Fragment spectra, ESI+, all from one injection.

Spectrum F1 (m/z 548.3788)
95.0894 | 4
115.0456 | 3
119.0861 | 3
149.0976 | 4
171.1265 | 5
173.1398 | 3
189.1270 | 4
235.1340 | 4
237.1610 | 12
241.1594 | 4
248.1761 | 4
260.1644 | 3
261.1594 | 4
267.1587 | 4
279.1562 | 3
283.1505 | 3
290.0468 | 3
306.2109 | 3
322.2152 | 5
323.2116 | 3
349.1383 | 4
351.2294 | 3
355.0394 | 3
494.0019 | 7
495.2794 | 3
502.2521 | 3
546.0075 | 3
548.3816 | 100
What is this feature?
Fragments with one fitting formula: 173.1398 C7H17N4O+, 149.0976 C10H13O+, 119.0861 C9H11+. No formula scored well. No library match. Retention time: 224 s.

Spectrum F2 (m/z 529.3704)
118.1261 | 11
143.1176 | 5
171.1122 | 9
171.1522 | 63
172.1583 | 6
173.0984 | 5 <C12H13O+>
197.0908 | 6
199.1457 | 100 <C10H19N2O2+>
200.1514 | 20
210.1601 | 6
211.1414 | 15 <C6H19N4O4+>
214.1194 | 12 <C9H16N3O3+>
215.1246 | 6
228.1723 | 53 <C11H22N3O2+>
229.1545 | 64
230.1696 | 6
246.1812 | 11
284.1592 | 7 <C8H22N5O6+>
284.1963 | 74
285.2010 | 12
299.1656 | 8
300.1661 | 4 <C12H22N5O4+>
301.2239 | 14 <C14H29N4O3+>
313.2240 | 8 <C15H29N4O3+>
327.1701 | 9
331.2340 | 6 <C15H31N4O4+>
412.2628 | 6
511.3555 | 5
Which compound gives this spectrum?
Likely formula C25H48N6O6 ([M+H]+, ion C25H49N6O6+). (p = 0.77). Retention time: 193 s.

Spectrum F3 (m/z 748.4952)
184.0805 | 1
200.1497 | 1 <C6H19N5NaO+>
211.1441 | 1
215.1751 | 1
256.1292 | 3
257.1152 | 1
258.1846 | 1
296.1870 | 1
297.2146 | 1
350.2153 | 1
369.2112 | 3
370.2110 | 1
375.2454 | 1
419.2547 | 1
425.2662 | 1
433.2842 | 1
437.1905 | 1 <C19H30N2NaO8+>
449.2717 | 1
454.2587 | 2
468.2877 | 1
504.3154 | 1
603.3810 | 1
603.5339 | 1
604.5421 | 1
628.3006 | 1
730.4893 | 1 <C36H65N7NaO7+>
746.4912 | 1
748.4927 | 100 <C36H67N7NaO8+ precursor>
Best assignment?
Likely formula C36H67N7O8 ([M+Na]+, ion C36H67N7NaO8+). Likely class: Polypeptides. This ion alone may not settle the call. (p = 0.90). Retention time: 338 s.

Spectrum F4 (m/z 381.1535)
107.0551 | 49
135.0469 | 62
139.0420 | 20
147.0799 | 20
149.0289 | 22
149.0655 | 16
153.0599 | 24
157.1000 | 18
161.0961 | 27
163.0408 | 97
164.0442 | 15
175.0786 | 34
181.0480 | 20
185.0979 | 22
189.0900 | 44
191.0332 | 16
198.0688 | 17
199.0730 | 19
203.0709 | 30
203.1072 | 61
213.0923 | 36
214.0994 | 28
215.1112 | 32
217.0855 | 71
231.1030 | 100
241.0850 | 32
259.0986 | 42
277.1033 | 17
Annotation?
Likely formula C19H24O8 ([M+H]+, ion C19H25O8+). Retention time: 227 s.

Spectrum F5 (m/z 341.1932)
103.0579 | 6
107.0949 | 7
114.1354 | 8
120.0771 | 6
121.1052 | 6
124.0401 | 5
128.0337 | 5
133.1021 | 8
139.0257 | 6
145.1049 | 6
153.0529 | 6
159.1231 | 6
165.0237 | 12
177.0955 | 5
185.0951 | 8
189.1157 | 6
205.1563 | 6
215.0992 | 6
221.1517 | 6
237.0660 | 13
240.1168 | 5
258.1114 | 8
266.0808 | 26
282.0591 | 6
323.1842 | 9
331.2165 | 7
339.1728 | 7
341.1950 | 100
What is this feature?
Best ion formula, uncertain: C16H30NaO6+. A better scan would help confirm this. Retention time: 225 s.

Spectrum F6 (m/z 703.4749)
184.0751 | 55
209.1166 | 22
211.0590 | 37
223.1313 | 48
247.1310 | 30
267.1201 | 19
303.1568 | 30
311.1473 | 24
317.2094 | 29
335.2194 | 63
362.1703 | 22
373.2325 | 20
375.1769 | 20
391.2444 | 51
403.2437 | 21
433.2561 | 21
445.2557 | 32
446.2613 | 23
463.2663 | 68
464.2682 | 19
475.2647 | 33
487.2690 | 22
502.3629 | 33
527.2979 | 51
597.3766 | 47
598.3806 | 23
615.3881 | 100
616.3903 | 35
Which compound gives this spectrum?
No formula scored well. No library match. Retention time: 479 s.

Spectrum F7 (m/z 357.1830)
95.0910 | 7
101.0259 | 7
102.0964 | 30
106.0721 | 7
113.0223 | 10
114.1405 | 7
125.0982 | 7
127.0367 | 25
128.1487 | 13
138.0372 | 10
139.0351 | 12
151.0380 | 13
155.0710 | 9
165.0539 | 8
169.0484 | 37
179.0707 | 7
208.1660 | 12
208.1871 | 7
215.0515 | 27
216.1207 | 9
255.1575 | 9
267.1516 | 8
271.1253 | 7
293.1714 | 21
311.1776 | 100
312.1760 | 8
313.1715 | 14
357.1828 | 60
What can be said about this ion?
No formula scored well. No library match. Retention time: 222 s.

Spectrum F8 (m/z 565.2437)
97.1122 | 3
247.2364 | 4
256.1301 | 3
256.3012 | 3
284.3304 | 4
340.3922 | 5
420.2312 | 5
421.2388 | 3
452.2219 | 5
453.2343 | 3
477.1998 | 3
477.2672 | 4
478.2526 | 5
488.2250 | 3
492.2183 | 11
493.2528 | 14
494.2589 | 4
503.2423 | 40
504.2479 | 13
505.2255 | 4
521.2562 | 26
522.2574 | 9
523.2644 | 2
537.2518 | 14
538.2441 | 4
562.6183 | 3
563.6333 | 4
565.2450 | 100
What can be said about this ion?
Losses from the precursor: CO to 537.2518, CO2 to 521.2562, C2H4O2 to 505.2255. No formula scored well. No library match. Retention time: 469 s.

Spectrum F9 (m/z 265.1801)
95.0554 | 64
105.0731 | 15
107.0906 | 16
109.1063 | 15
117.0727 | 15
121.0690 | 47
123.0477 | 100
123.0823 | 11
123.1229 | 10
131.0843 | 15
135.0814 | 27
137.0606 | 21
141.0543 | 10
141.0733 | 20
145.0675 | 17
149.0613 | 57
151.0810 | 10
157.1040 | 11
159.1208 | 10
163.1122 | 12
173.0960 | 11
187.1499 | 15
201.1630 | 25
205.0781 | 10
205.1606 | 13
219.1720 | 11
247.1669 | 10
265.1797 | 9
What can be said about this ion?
Best ion formula, uncertain: C16H25O3+. Much of the strong signal is not assigned to this ion. Retention time: 259 s.

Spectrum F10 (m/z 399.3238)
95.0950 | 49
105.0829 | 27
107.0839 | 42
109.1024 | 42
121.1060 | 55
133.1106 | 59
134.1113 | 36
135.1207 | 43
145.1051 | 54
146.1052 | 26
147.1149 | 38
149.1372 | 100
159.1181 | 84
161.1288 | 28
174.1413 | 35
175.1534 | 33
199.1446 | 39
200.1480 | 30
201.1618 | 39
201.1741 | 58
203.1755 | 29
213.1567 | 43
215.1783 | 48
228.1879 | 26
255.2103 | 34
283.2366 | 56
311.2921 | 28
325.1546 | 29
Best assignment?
Best ion formula, uncertain: C27H43O2+. Much of the strong signal is not assigned to this ion. Retention time: 428 s.

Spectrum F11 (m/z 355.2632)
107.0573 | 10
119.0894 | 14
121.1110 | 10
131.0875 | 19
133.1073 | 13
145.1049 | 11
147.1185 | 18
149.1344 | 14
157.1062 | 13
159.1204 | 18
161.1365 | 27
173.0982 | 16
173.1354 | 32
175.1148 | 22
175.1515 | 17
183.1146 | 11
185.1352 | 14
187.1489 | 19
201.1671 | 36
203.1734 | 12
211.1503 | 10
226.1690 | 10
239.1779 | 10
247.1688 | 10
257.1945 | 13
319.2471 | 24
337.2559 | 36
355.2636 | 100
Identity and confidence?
The ion is C24H35O2+. Retention time: 292 s.

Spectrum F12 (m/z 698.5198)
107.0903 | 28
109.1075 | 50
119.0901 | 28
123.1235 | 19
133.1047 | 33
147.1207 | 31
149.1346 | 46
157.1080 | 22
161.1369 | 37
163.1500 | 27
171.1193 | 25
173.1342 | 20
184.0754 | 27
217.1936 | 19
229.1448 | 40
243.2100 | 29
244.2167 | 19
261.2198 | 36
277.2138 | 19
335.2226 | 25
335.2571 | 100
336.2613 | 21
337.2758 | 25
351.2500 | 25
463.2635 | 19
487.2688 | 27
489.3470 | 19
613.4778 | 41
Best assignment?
Fragments with one fitting formula: 173.1342 C13H17+, 163.1500 C12H19+, 149.1346 C11H17+. No formula scored well. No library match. Retention time: 480 s.

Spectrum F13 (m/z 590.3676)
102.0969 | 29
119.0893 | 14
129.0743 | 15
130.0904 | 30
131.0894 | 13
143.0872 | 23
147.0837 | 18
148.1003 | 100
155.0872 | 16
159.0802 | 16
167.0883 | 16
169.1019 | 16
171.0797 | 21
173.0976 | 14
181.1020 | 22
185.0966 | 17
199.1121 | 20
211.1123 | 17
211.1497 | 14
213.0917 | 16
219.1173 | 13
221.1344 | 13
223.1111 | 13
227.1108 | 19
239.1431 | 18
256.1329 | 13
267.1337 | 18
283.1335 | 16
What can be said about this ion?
Fragments with one fitting formula: 169.1019 C13H13+, 155.0872 C12H11+, 143.0872 C11H11+. No formula scored well. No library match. Retention time: 309 s.

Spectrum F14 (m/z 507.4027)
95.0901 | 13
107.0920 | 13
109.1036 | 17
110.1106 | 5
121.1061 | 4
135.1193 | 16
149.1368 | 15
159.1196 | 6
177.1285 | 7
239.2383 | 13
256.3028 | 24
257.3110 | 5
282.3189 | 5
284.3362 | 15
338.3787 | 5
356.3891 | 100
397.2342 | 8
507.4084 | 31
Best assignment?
Best ion formula, uncertain: C31H55O5+. A better scan would help confirm this. Retention time: 550 s.

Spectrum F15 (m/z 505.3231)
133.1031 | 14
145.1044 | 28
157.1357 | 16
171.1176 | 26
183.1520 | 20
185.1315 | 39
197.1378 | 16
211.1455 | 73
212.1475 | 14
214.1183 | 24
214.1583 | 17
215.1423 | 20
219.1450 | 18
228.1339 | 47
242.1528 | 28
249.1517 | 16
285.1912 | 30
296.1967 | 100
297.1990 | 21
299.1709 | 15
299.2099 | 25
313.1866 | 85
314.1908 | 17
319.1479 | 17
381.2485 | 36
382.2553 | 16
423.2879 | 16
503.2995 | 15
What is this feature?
Fragments with one fitting formula: 171.1176 C13H15+, 157.1357 C8H17N2O+, 133.1031 C10H13+. No formula scored well. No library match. Retention time: 228 s.

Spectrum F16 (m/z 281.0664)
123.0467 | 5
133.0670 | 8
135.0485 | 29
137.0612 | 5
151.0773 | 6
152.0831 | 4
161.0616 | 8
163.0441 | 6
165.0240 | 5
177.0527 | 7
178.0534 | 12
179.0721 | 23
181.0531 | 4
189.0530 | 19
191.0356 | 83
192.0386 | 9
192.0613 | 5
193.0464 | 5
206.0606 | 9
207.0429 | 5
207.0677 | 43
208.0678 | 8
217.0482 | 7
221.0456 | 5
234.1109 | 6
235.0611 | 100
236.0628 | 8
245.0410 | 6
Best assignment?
Losses from the precursor: C2H2O3 to 207.0677. Fragments with one fitting formula: 151.0773 C9H11O2+. No formula scored well. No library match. Retention time: 219 s.

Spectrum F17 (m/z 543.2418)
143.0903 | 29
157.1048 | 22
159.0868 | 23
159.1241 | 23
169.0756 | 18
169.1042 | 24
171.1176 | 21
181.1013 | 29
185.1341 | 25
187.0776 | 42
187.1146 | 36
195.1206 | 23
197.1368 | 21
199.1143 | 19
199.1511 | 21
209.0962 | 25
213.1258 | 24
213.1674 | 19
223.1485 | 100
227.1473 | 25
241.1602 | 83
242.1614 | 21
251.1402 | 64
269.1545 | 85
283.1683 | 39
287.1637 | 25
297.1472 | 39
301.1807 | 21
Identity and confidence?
Fragments with one fitting formula: 171.1176 C13H15+, 159.1241 C6H15N4O+. No formula scored well. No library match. Retention time: 187 s.

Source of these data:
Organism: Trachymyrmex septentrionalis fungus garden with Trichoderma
MS platform: impact
Study design: Extracts of Trachymyrmex septentrionalis fungus garden and ants (adults, and treated groups) colonized or treated with three Trichoderma strains, compared with PBS control. The design aims to profile metabolites produced by Trichoderma in fungus gardens.
Run details: treatment: Trichoderma sp. JKS1921; extract: dichloromethane-methanol 2:1; material: fungus garden
Title: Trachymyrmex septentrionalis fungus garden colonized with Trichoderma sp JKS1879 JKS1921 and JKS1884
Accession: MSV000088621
